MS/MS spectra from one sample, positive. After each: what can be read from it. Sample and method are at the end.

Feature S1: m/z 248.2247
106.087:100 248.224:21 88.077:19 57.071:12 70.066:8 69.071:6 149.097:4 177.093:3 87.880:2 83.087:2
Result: C13H30NO3+; most likely C13H29NO3 as [M+H]+. No structure assigned. (p = 0.81). RT 238 s.
Peaks: 248.224 C13H30NO3+ (precursor); 106.087 C4H12NO2+; 88.077 C4H10NO+; 70.066 C4H8N+; 69.071 C5H9+; 57.071 C4H9+

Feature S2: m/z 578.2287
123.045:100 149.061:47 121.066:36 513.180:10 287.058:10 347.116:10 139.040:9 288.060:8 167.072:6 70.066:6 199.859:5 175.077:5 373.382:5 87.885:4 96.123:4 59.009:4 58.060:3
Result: Tentative composition C28H36NO12+. (p = 0.72). RT 242 s.
Peaks: 513.180 C27H29O10+ (CH7NO2 lost); 288.060 C7H14NO11+; 287.058 C15H11O6+; 175.077 C11H11O2+; 167.072 C9H11O3+; 149.061 C9H9O2+; 139.040 C7H7O3+; 123.045 C7H7O2+; 121.066 C8H9O+

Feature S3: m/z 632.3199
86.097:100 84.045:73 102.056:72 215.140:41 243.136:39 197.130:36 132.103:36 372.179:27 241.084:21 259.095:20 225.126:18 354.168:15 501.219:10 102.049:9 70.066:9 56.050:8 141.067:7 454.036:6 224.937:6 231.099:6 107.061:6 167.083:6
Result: C27H46N5O12+; most likely C27H45N5O12 as [M+H]+. No structure assigned. A better scan would help confirm this. (p = 0.88). RT 245 s.
Peaks: 372.179 C16H26N3O7+; 354.168 C16H24N3O6+; 231.099 C9H15N2O5+; 215.140 C10H19N2O3+; 197.130 C10H17N2O2+; 167.083 C8H11N2O2+; 141.067 C6H9N2O2+; 132.103 C6H14NO2+; 107.061 C6H7N2+; 102.056 C4H8NO2+; 86.097 C5H12N+; 84.045 C4H6NO+; 70.066 C4H8N+; 56.050 C3H6N+

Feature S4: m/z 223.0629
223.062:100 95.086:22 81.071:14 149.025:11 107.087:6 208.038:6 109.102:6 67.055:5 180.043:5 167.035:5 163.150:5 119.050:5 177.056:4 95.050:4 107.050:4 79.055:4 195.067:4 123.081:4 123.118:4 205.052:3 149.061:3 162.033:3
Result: The ion is C11H11O5+. (p = 0.98). RT 247 s.
Peaks: 223.062 C11H11O5+ (precursor); 205.052 C11H9O4+ (H2O lost); 195.067 C10H11O4+ (CO lost); 177.056 C10H9O3+ (CH2O2 lost); 167.035 C8H7O4+ (C3H4O lost); 149.061 C9H9O2+ (C2H2O3 lost); 149.025 C8H5O3+ (C3H6O2 lost); 123.081 C8H11O+ (C3O4 lost); 119.050 C8H7O+; 107.087 C8H11+; 107.050 C7H7O+; 95.050 C6H7O+; 79.055 C6H7+; 67.055 C5H7+

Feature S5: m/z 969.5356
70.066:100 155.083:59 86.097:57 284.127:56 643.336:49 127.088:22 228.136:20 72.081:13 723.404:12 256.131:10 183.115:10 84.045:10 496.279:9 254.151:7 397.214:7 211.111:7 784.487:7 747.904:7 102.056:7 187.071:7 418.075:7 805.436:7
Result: By mass alone: 102.056 C4H8NO2+, 86.097 C5H12N+, 84.045 C4H6NO+, 72.081 C4H10N+, 70.066 C4H8N+. Possible markers: 86.097 (leucine or isoleucine immonium), 70.066 (proline immonium). RT 258 s.

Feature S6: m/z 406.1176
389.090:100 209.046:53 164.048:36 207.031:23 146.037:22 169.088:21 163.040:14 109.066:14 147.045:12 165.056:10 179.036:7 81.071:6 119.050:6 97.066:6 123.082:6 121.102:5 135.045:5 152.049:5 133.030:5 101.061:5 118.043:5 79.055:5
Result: Tentative formulas, best first: C16H24NO9S+ 0.27; C19H20NO9+ 0.27; C25H16N3O3+ 0.18. Mass differences fit NH3 to 389.090. By mass alone: 121.102 C9H13+, 81.071 C6H9+. RT 266 s.

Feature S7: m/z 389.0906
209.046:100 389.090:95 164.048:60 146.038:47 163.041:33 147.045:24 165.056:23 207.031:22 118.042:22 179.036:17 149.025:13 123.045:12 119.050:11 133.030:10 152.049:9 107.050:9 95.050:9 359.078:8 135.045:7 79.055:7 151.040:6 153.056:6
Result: Tentative formulas, best first: C19H17O9+ 0.66; C16H21O9S+ 0.15. Under C19H17O9+: fragment formulas: 359.078 C18H15O8+, 209.046 C10H9O5+, 207.031 C10H7O5+, 179.036 C9H7O4+, 165.056 C9H9O3+, 163.041 C9H7O3+, 153.056 C8H9O3+, 151.040 C8H7O3+, 149.025 C8H5O3+, 147.045 C9H7O2+, 135.045 C8H7O2+, 133.030 C8H5O2+, 123.045 C7H7O2+, 119.050 C8H7O+, 107.050 C7H7O+, 95.050 C6H7O+, 79.055 C6H7+. RT 266 s.

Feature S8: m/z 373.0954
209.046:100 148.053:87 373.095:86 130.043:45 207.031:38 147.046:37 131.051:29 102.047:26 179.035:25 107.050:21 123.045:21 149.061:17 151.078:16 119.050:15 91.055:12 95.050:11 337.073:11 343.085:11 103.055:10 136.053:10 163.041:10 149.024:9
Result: Tentative formulas, best first: C19H17O8+ 0.54; C16H21O8S+ 0.13. Top candidate: [M+H]+ of C19H16O8. Under C19H17O8+: peaks explained: 343.085 C18H15O7+, 337.073 C19H13O6+, 209.046 C10H9O5+, 207.031 C10H7O5+, 179.035 C9H7O4+, 163.041 C9H7O3+, 151.078 C9H11O2+, 149.061 C9H9O2+, 149.024 C8H5O3+, 147.046 C9H7O2+, 131.051 C9H7O+, 123.045 C7H7O2+, 119.050 C8H7O+, 107.050 C7H7O+, 103.055 C8H7+, 95.050 C6H7O+, 91.055 C7H7+. Mass differences fit CH2O to 343.085, 2 H2O to 337.073. RT 287 s.

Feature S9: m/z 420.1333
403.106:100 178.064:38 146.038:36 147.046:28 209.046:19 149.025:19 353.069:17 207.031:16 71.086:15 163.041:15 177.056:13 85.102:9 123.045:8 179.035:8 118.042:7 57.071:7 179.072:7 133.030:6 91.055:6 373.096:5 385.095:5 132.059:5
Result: Tentative formulas, best first: C20H22NO9+ 0.30; C26H18N3O3+ 0.18. Mass differences fit NH3 to 403.106. By mass alone: 85.102 C6H13+, 71.086 C5H11+, 57.071 C4H9+. RT 288 s.

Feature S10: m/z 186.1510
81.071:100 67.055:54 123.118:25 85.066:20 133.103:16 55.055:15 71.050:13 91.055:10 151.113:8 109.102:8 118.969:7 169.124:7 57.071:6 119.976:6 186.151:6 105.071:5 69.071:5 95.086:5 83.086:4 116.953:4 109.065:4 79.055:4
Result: C10H20NO2+; most likely C10H16O2 as [M+NH4]+. No structure assigned. (p = 0.78). RT 289 s.
Peaks: 186.151 C10H20NO2+ (precursor); 169.124 C10H17O2+ (NH3 lost); 151.113 C10H15O+ (H2O + NH3 lost); 133.103 C10H13+ (2 H2O + NH3 lost); 123.118 C9H15+ (CH5NO2 lost); 109.102 C8H13+ (C2H7NO2 lost); 109.065 C7H9O+ (C3H11NO lost); 105.071 C8H9+ (C2H11NO2 lost); 95.086 C7H11+ (C3H9NO2 lost); 91.055 C7H7+ (C3H13NO2 lost); 85.066 C5H9O+; 83.086 C6H11+; 81.071 C6H9+; 71.050 C4H7O+; 69.071 C5H9+; 67.055 C5H7+; 57.071 C4H9+; 55.055 C4H7+

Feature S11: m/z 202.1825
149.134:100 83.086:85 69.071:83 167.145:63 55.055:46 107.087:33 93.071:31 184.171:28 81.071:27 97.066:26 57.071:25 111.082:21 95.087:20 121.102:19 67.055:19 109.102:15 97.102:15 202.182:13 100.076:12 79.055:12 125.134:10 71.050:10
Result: The ion is C11H24NO2+. A better scan would help confirm this. (p = 0.98). RT 300 s.
Peaks: 202.182 C11H24NO2+ (precursor); 184.171 C11H22NO+ (H2O lost); 167.145 C11H19O+ (H2O + NH3 lost); 149.134 C11H17+ (2 H2O + NH3 lost); 125.134 C9H17+ (C2H7NO2 lost); 121.102 C9H13+ (C2H11NO2 lost); 111.082 C7H11O+ (C4H13NO lost); 109.102 C8H13+ (C3H11NO2 lost); 107.087 C8H11+ (C3H13NO2 lost); 100.076 C5H10NO+; 97.102 C7H13+; 97.066 C6H9O+; 95.087 C7H11+; 93.071 C7H9+; 83.086 C6H11+; 81.071 C6H9+; 79.055 C6H7+; 71.050 C4H7O+; 69.071 C5H9+; 67.055 C5H7+; 57.071 C4H9+; 55.055 C4H7+

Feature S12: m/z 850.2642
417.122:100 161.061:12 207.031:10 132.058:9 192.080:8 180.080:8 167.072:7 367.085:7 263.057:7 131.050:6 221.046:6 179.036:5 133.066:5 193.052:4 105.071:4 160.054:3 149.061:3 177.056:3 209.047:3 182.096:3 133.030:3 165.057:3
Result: C42H44NO18+; most likely C21H20O9 as [2M+NH4]+. No structure assigned. Another ion of the same compound would help confirm this. (p = 0.84). RT 302 s.
Peaks: 263.057 C13H11O6+; 221.046 C11H9O5+; 207.031 C10H7O5+; 192.080 C14H10N+; 180.080 C13H10N+; 179.036 C9H7O4+; 167.072 C9H11O3+; 161.061 C10H9O2+; 133.066 C9H9O+; 131.050 C9H7O+

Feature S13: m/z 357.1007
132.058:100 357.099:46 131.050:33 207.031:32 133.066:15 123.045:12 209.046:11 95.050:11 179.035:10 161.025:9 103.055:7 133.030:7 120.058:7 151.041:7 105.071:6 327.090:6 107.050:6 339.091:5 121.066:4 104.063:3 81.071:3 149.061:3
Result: Tentative formulas, best first: C19H17O7+ 0.43; C16H21O7S+ 0.15. RT 304 s.

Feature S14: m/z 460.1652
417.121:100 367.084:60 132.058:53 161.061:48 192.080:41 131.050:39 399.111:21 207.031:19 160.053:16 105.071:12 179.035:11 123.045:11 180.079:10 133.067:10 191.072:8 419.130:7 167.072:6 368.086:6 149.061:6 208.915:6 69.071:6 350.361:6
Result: Tentative formulas, best first: C20H30NO9S+ 0.13; C23H26NO9+ 0.10. By mass alone: 69.071 C5H9+. RT 305 s.

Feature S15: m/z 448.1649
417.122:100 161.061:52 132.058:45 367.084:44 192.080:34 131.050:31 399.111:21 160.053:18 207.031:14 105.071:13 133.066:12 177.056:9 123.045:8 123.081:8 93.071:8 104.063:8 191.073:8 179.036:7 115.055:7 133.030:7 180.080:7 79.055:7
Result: Tentative formulas, best first: C22H26NO9+ 0.09. Mass differences fit CH5N to 417.122. By mass alone: 79.055 C6H7+. RT 306 s.

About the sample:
Source: Mus musculus
Mass spectrometer: Q Exactive
Data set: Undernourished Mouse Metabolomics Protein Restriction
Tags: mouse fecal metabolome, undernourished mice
